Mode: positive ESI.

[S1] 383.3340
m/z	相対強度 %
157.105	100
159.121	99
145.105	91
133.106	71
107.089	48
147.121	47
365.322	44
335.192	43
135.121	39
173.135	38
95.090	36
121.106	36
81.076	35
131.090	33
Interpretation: Composition C27H43O+; not identified further. Much of the strong signal is not assigned to this ion. It comes off at 6.8 min.

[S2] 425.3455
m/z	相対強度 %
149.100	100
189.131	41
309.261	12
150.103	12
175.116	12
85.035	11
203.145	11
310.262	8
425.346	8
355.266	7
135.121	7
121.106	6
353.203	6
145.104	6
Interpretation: Tentative composition C29H45O2+. Much of the strong signal is not assigned to this ion. It comes off at 6.8 min.

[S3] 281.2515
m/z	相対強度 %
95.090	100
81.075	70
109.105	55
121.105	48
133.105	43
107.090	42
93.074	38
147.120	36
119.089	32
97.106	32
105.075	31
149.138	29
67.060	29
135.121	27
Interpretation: Tentative composition C18H33O2+. A better scan would help confirm this. Much of the strong signal is not assigned to this ion. It comes off at 6.8 min.

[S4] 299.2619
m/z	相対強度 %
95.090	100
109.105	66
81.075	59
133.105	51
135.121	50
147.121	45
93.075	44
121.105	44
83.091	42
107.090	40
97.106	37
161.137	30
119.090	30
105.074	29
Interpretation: Composition C18H35O3+; not identified further. A better scan would help confirm this. Much of the strong signal is not assigned to this ion. It comes off at 6.8 min.

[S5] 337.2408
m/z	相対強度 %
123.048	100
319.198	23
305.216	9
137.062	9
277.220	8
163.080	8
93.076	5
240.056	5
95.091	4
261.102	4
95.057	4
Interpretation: Tentative composition C20H33O4+. Much of the strong signal is not assigned to this ion. It comes off at 6.9 min.

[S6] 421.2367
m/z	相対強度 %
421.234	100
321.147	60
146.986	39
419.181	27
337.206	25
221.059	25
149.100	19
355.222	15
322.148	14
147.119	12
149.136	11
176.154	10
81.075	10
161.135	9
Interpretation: [M+Na]+ of C18H39O7P; best candidate, uncertain: Tri(butoxyethyl)phosphate, CCCCOCCOP(=O)(OCCOCCCC)OCCOCCCC. It comes off at 7.0 min.

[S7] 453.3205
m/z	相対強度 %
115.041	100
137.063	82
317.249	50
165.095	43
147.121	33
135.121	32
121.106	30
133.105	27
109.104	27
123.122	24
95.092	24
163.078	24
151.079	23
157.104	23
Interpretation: Tentative composition C24H46NaO6+. A better scan would help confirm this. It comes off at 7.0 min.

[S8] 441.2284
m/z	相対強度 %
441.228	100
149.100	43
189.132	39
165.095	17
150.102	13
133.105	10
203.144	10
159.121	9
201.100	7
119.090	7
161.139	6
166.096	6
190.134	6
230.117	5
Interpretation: Composition C24H34NaO6+; not identified further. A better scan would help confirm this. It comes off at 7.0 min.

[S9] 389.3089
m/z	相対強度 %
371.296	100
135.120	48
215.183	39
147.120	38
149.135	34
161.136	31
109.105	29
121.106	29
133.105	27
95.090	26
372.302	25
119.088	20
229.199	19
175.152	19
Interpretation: Composition C25H41O3+; not identified further. A better scan would help confirm this. Much of the strong signal is not assigned to this ion. It comes off at 7.1 min.

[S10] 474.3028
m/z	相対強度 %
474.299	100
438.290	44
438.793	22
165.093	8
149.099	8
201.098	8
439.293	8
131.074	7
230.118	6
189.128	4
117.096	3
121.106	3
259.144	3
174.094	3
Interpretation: Not annotated. It comes off at 7.1 min.

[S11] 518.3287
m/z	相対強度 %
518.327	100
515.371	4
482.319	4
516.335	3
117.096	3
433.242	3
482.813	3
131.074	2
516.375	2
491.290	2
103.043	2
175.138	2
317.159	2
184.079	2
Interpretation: Tentative composition C26H49NO7P+. A better scan would help confirm this. It comes off at 7.1 min.

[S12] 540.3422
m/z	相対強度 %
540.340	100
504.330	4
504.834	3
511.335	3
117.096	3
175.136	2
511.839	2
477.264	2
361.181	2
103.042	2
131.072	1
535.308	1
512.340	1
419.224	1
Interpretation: Not annotated. It comes off at 7.1 min.

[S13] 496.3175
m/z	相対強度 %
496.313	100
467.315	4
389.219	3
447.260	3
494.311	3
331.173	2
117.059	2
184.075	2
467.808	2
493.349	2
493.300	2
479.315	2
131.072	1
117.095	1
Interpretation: Unknown. It comes off at 7.2 min.

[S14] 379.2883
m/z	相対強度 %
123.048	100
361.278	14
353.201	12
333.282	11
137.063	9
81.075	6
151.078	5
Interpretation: Tentative composition C23H39O4+. A better scan would help confirm this. Much of the strong signal is not assigned to this ion. It comes off at 7.2 min.

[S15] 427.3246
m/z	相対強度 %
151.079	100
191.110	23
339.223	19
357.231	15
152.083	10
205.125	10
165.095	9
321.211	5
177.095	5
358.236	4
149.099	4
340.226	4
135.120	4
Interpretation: Likely formula C28H42O3 ([M+H]+, ion C28H43O3+). Much of the strong signal is not assigned to this ion. It comes off at 7.3 min.

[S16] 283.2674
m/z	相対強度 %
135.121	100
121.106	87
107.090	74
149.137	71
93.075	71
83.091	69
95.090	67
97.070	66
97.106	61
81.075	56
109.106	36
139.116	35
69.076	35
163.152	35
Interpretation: Tentative composition C18H35O2+. A better scan would help confirm this. Much of the strong signal is not assigned to this ion. It comes off at 7.3 min.

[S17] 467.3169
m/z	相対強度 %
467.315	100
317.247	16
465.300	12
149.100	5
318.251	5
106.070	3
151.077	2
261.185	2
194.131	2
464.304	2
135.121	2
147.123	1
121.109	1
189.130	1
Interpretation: Tentative composition C28H44NaO4+. A better scan would help confirm this. It comes off at 7.3 min.

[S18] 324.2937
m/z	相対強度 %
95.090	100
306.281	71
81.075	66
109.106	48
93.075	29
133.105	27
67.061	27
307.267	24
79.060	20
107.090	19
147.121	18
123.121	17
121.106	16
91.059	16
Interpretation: Composition C20H38NO2+; not identified further. A better scan would help confirm this. Much of the strong signal is not assigned to this ion. It comes off at 7.3 min.

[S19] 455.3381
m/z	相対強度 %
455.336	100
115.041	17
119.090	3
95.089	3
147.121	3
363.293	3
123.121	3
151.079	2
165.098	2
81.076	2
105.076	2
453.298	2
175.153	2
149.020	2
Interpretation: Likely formula C24H48O6 ([M+Na]+, ion C24H48NaO6+). A better scan would help confirm this. Estimated probability 0.82. It comes off at 7.4 min.
Fragment ions: 115.041 C5H7O3+; 363.293 C23H39O3+; 455.336 C24H48NaO6+ precursor

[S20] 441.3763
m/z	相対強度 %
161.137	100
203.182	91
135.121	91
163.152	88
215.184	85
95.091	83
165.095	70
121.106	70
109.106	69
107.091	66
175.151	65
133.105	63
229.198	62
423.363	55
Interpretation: Composition C30H49O2+; not identified further. A better scan would help confirm this. Much of the strong signal is not assigned to this ion. It comes off at 7.6 min.

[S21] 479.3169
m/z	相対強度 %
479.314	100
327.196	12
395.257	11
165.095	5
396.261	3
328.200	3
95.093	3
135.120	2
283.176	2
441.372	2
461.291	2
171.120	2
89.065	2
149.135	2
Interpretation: Tentative composition C29H44NaO4+. A better scan would help confirm this. It comes off at 7.7 min.

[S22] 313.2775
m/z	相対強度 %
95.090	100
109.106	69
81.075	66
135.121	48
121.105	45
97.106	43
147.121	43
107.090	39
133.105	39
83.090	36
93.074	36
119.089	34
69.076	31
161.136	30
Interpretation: Tentative composition C19H37O3+. A better scan would help confirm this. Much of the strong signal is not assigned to this ion. It comes off at 7.8 min.

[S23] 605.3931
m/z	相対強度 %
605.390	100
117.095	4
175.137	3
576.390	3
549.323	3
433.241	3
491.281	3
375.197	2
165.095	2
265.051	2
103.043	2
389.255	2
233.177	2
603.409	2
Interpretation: No annotation. It comes off at 7.9 min.

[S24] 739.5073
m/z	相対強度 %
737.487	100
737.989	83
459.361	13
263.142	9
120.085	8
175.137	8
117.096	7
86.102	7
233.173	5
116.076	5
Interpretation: Tentative composition C42H67N4O7+. A better scan would help confirm this. It comes off at 7.9 min.

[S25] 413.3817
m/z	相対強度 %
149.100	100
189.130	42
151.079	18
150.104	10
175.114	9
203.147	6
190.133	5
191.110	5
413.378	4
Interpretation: Tentative composition C29H49O+. A better scan would help confirm this. Much of the strong signal is not assigned to this ion. It comes off at 8.1 min.

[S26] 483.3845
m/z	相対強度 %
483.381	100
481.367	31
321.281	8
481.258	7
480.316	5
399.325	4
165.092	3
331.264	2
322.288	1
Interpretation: Ranked ion formulas (unconfirmed): C27H51N2O5+ 0.43. It comes off at 8.2 min.

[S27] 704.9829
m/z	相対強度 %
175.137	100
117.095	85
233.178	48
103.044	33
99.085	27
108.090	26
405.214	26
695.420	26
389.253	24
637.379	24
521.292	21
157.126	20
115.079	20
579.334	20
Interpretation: Ranked ion formulas (unconfirmed): C18H21BrF2KN4O16+ 1.00. Top candidate: [M+K]+ of C18H21BrF2N4O16. It comes off at 8.2 min.

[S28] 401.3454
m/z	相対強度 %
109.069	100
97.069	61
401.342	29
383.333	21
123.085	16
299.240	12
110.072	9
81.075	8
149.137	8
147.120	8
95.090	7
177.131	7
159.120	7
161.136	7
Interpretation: Likely formula C27H44O2 ([M+H]+, ion C27H45O2+). Much of the strong signal is not assigned to this ion. It comes off at 8.3 min.

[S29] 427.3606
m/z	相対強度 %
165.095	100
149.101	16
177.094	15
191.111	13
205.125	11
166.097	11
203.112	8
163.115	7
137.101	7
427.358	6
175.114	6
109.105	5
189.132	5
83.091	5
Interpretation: Composition C29H47O2+; not identified further. A better scan would help confirm this. Much of the strong signal is not assigned to this ion. It comes off at 8.3 min.

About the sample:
Organism or sample type: Mus musculus
Mass spectrometer: impact
Study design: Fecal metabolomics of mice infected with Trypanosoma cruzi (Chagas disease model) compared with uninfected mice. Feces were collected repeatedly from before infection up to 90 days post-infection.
Time: day 21 post-infection
Infection phase: post
Method: LC-MS C18 positive ESI, maXis Impact
Latitude and longitude as deposited: 32.84 N, 117.26 W
Health: healthy
Extract: 50% methanol
Material: feces
Treatment: uninfected control
